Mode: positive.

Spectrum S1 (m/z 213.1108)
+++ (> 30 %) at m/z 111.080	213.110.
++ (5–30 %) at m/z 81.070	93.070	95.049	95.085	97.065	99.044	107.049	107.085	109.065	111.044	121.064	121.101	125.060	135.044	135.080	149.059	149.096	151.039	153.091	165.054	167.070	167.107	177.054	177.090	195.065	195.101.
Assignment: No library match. No confident formula. Mass differences fit H2O to 195.101, 2 H2O to 177.090, C2H6O to 167.070, CH2O2 + H2O to 149.096. Small ions: 125.060 C7H9O2+, 111.080 C7H11O+, 109.065 C7H9O+, 107.085 C8H11+, 107.049 C7H7O+, 97.065 C6H9O+, 95.085 C7H11+, 95.049 C6H7O+, 93.070 C7H9+, 81.070 C6H9+. It comes off at 64 s.

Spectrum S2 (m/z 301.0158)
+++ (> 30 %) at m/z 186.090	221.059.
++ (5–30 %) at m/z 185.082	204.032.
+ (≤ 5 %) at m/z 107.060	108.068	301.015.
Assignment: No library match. Tentative formulas, best first: C10H10ClN4O3S+ 0.36. Mass differences fit SO3 to 221.059. It comes off at 41 s.

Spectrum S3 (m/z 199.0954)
+++ (> 30 %) at m/z 95.049 [C6H7O+]	140.047 [C7H8O3+•]	153.091 [C9H13O2+ (loss of CH2O2)].
++ (5–30 %) at m/z 79.054 [C6H7+]	81.070 [C6H9+]	83.049 [C5H7O+]	93.070 [C7H9+]	95.085 [C7H11+]	97.065 [C6H9O+]	99.044 [C5H7O2+]	107.085 [C8H11+ (loss of C2H4O4)]	109.065 [C7H9O+ (loss of C3H6O3)]	109.101 [C8H13+ (loss of C2H2O4)]	111.080 [C7H11O+ (loss of C3H4O3)]	114.066	121.065 [C8H9O+ (loss of C2H6O3)]	123.044 [C7H7O2+ (loss of C3H8O2)]	135.080	137.132	139.075 [C8H11O2+ (loss of C2H4O2)]	153.139	154.122	154.159	155.070 [C8H11O3+ (loss of C2H4O)]	163.075 [C10H11O2+ (loss of 2 H2O)]	171.076	181.086 [C10H13O3+ (loss of H2O)]	199.094 [C10H15O4+ (precursor)].
Assignment: Ion C10H15O4+, likely [M+H]+ of C10H14O4; structure open. It comes off at 63 s.

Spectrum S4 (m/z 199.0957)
+++ (> 30 %) at m/z 95.049 [C6H7O+]	140.047 [C7H8O3+•].
++ (5–30 %) at m/z 93.070 [C7H9+]	99.080 [C6H11O+]	107.086 [C8H11+ (loss of C2H4O4)]	109.065 [C7H9O+ (loss of C3H6O3)]	111.080 [C7H11O+ (loss of C3H4O3)]	114.066	123.044 [C7H7O2+ (loss of C3H8O2)]	135.080	139.075 [C8H11O2+ (loss of C2H4O2)]	153.092 [C9H13O2+ (loss of CH2O2)]	155.070 [C8H11O3+ (loss of C2H4O)]	159.032	163.075 [C10H11O2+ (loss of 2 H2O)]	173.048	181.050	181.085 [C10H13O3+ (loss of H2O)]	199.094.
+ (≤ 5 %) at m/z 97.065	99.044 [C5H7O2+]	121.065 [C8H9O+ (loss of C2H6O3)]	123.080	125.023	125.096	127.006	127.075	141.054 [C7H9O3+ (loss of C3H6O)].
Assignment: Ion C10H15O4+, likely [M+H]+ of C10H14O4; structure open. This scan alone may not settle the call. It comes off at 51 s.

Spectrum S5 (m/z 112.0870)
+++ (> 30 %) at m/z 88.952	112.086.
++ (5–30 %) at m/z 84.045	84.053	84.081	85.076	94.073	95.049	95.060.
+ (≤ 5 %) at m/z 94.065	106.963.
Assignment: Composition C5H10N3+; not identified further. It comes off at 37 s.

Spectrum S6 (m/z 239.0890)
+++ (> 30 %) at m/z 239.089 [C10H16NaO5+ (precursor)].
++ (5–30 %) at m/z 89.060 [C4H9O2+]	95.049 [C6H7O+]	97.065 [C6H9O+]	99.044 [C5H7O2+]	107.085 [C8H11+]	109.065 [C7H9O+]	111.044 [C6H7O2+]	111.080 [C7H11O+]	123.080 [C8H11O+]	125.060 [C7H9O2+]	133.085 [C6H13O3+]	147.080 [C10H11O+ (loss of H5NaO4)]	151.075 [C9H11O2+ (loss of CH5NaO3)]	161.096	165.090 [C10H13O2+ (loss of H3NaO3)]	175.075	175.111	179.070 [C10H11O3+ (loss of H5NaO2)]	181.085 [C10H13O3+ (loss of H3NaO2)]	193.084 [C9H14NaO3+ (loss of CH2O2)]	203.106	221.079 [C10H14NaO4+ (loss of H2O)]	221.117.
+ (≤ 5 %) at m/z 83.049 [C5H7O+]	119.085 [C9H11+]	153.091 [C9H13O2+ (loss of CH3NaO3)]	161.059 [C10H9O2+ (loss of H7NaO3)].
Assignment: Ion C10H16NaO5+, likely [M+Na]+ of C10H16O5; structure open. This scan alone may not settle the call. It comes off at 70 s.

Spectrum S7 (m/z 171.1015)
+++ (> 30 %) at m/z 101.035	111.044 [C6H7O2+ (loss of C3H8O)]	111.080 [C7H11O+ (loss of C2H4O2)].
++ (5–30 %) at m/z 79.054 [C6H7+ (loss of C3H8O3)]	81.070 [C6H9+ (loss of C3H6O3)]	82.065	83.049 [C5H7O+ (loss of C4H8O2)]	83.086 [C6H11+ (loss of C3H4O3)]	93.070 [C7H9+ (loss of C2H6O3)]	95.049 [C6H7O+ (loss of C3H8O2)]	97.028 [C5H5O2+ (loss of C4H10O)]	97.065 [C6H9O+ (loss of C3H6O2)]	97.101 [C7H13+ (loss of C2H2O3)]	100.076	107.086 [C8H11+ (loss of CH2O2 + H2O)]	109.065 [C7H9O+ (loss of C2H6O2)]	125.060 [C7H9O2+ (loss of C2H6O)]	125.096	139.039	143.033	143.107 [C8H15O2+ (loss of CO)]	153.054	153.066	153.091 [C9H13O2+ (loss of H2O)]	171.101 [C9H15O3+ (precursor)].
+ (≤ 5 %) at m/z 89.071	110.060	126.091.
Assignment: Ion C9H15O3+, likely [M+H]+ of C9H14O3; structure open. It comes off at 39 s.
Ranked candidates for C9H14O3 [M+H]+: 4-hydroxybut-2-enyl 2-methylbut-2-enoate, CC=C(C)C(=O)OCC=CCO (16%); 4-hydroxybut-2-enyl 3-methylbut-2-enoate, CC(C)=CC(=O)OCC=CCO (6%); something else (78%)

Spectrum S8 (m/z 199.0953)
+++ (> 30 %) at m/z 95.049 [C6H7O+]	109.065 [C7H9O+ (loss of C3H6O3)]	140.047 [C7H8O3+•]	153.091 [C9H13O2+ (loss of CH2O2)]	199.094 [C10H15O4+ (precursor)].
++ (5–30 %) at m/z 79.054 [C6H7+]	81.070 [C6H9+]	93.070 [C7H9+]	99.044 [C5H7O2+]	99.080 [C6H11O+]	101.034	107.085 [C8H11+ (loss of C2H4O4)]	111.080 [C7H11O+ (loss of C3H4O3)]	114.066	123.044 [C7H7O2+ (loss of C3H8O2)]	135.080	139.075 [C8H11O2+ (loss of C2H4O2)]	153.138	155.070 [C8H11O3+ (loss of C2H4O)]	163.075 [C10H11O2+ (loss of 2 H2O)]	173.048	181.050	181.086 [C10H13O3+ (loss of H2O)].
+ (≤ 5 %) at m/z 83.049 [C5H7O+]	97.065 [C6H9O+]	121.064 [C8H9O+ (loss of C2H6O3)]	127.075 [C7H11O2+ (loss of C3H4O2)]	171.076.
Assignment: Ion C10H15O4+, likely [M+H]+ of C10H14O4; structure open. This scan alone may not settle the call. It comes off at 57 s.

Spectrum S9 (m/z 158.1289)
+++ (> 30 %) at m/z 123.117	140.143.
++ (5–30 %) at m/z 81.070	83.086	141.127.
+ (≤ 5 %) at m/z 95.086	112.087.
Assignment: Tentative composition C7H16N3O+. This scan alone may not settle the call. Some main peaks are unassigned, so the spectrum may be mixed. It comes off at 35 s.

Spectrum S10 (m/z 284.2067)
+++ (> 30 %) at m/z 89.060 [C4H9O2+]	133.086 [C6H13O3+]	239.149 [C10H23O6+ (loss of C2H7N)].
++ (5–30 %) at m/z 151.096 [C6H15O4+]	177.112.
+ (≤ 5 %) at m/z 123.117	181.201	195.122.
Assignment: [M+NH4]+ of C12H26O6; best candidate, uncertain: 3,6,9,12,15-Pentaoxaheptadecan-1-ol, CCOCCOCCOCCOCCOCCO. Likely class: Organooxygen compounds. It comes off at 55 s.
Ranked candidates for C12H26O6 [M+NH4]+: 3,6,9,12,15-Pentaoxaheptadecan-1-ol, CCOCCOCCOCCOCCOCCO (55%); something else (45%)

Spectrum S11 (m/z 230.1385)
+++ (> 30 %) at m/z 123.117 [C9H15+]	212.164.
++ (5–30 %) at m/z 81.070 [C6H9+]	90.055 [C3H8NO2+]	95.085 [C7H11+]	97.101 [C7H13+]	98.060 [C5H8NO+]	107.085 [C8H11+]	156.102 [C8H14NO2+ (loss of C3H6O2)]	212.093	212.129	230.138 [C11H20NO4+ (precursor)].
+ (≤ 5 %) at m/z 83.085 [C6H11+]	96.080	188.141.
Assignment: Composition C11H20NO4+; not identified further. It comes off at 59 s.

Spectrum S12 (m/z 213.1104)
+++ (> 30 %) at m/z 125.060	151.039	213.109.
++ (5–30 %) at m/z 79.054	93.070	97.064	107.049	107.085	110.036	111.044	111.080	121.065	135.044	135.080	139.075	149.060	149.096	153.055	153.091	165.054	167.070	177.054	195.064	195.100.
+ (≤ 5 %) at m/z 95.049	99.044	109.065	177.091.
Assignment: Tentative composition C9H18NaO4+. This scan alone may not settle the call. It comes off at 59 s.

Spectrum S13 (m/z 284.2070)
+++ (> 30 %) at m/z 89.060 [C4H9O2+]	133.086 [C6H13O3+]	239.149 [C10H23O6+ (loss of C2H7N)].
++ (5–30 %) at m/z 177.113	189.905	195.123 [C8H19O5+ (loss of C4H11NO)].
Assignment: [M+NH4]+ of C12H26O6; best candidate, uncertain: 3,6,9,12,15-Pentaoxaheptadecan-1-ol, CCOCCOCCOCCOCCOCCO. It comes off at 44 s.
Ranked candidates for C12H26O6 [M+NH4]+: 3,6,9,12,15-Pentaoxaheptadecan-1-ol, CCOCCOCCOCCOCCOCCO (55%); something else (45%)

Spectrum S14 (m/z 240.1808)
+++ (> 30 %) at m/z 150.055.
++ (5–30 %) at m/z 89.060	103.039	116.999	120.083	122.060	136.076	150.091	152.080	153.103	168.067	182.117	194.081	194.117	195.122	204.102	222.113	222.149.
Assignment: Composition C10H26NO5+; not identified further. This scan alone may not settle the call. It comes off at 37 s.

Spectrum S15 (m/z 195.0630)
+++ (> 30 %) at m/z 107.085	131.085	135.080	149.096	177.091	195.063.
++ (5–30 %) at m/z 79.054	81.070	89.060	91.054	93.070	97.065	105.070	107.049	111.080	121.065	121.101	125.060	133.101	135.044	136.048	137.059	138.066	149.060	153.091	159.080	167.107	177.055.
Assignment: Tentative composition C8H12NaO4+. It comes off at 66 s.

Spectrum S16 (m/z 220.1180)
+++ (> 30 %) at m/z 90.055 [C3H8NO2+]	146.081 [C6H12NO3+ (loss of C3H6O2)]	174.077	185.081 [C9H13O4+ (loss of H2O + NH3)]	202.123.
++ (5–30 %) at m/z 98.023 [C4H4NO2+]	116.034 [C4H6NO3+]	121.064 [C8H9O+ (loss of CH9NO4)]	124.958	149.059	184.097 [C9H14NO3+ (loss of 2 H2O)]	202.143.
Assignment: Ion C9H18NO5+, likely [M+H]+ of C9H17NO5; structure open. It comes off at 38 s.
Ranked candidates for C9H17NO5 [M+H]+: pantothenic acid, CC(C)(CO)C(O)C(=O)NCCC(=O)O (43%); 3-(4,6-dihydroxyhexanoylamino)propanoic acid, O=C(O)CCNC(=O)CCC(O)CCO (3%); something else (54%)

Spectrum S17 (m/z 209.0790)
+++ (> 30 %) at m/z 149.096	209.079 [C9H14NaO4+ (precursor)].
++ (5–30 %) at m/z 91.054 [C7H7+]	93.070 [C7H9+]	95.049 [C6H7O+]	99.044 [C5H7O2+]	103.054 [C8H7+]	107.085 [C8H11+]	109.065 [C7H9O+]	111.080 [C7H11O+ (loss of C2H3NaO3)]	121.065 [C8H9O+ (loss of CH5NaO3)]	121.101	123.080 [C8H11O+ (loss of CH3NaO3)]	131.085	133.101	135.080	145.028	145.101	149.060 [C9H9O2+ (loss of H5NaO2)]	151.076 [C9H11O2+ (loss of H3NaO2)]	151.112	163.076	163.111	167.106	177.054	181.049	191.070	191.106.
Assignment: Ion C9H14NaO4+, likely [M+Na]+ of C9H14O4; structure open. This ion alone may not settle the call. It comes off at 49 s.

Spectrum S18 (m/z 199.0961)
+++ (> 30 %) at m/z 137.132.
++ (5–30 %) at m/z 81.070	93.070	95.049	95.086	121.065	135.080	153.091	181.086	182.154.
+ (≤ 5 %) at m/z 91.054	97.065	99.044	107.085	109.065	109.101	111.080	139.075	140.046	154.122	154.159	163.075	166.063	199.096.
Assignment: Composition C10H15O4+; not identified further. It comes off at 69 s.

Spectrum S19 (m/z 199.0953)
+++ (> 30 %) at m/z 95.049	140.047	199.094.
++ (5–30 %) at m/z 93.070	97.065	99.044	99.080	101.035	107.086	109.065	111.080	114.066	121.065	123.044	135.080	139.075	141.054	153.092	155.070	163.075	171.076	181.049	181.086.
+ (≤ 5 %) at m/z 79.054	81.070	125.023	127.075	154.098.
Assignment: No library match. No confident formula. Mass differences fit H2O to 181.086. Small ions: 171.076 C7H11N2O3+, 155.070 C8H11O3+, 141.054 C7H9O3+, 123.044 C7H7O2+, 121.065 C8H9O+, 114.066 C4H8N3O+, 111.080 C7H11O+, 109.065 C7H9O+, 107.086 C8H11+, 99.080 C6H11O+, 99.044 C5H7O2+, 97.065 C6H9O+, 95.049 C6H7O+, 93.070 C7H9+. It comes off at 46 s.

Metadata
Species named by the depositors: Homo sapiens
MS platform: Q Exactive
Sample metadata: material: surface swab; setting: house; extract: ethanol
Study: Homechem LCMS data
Tags: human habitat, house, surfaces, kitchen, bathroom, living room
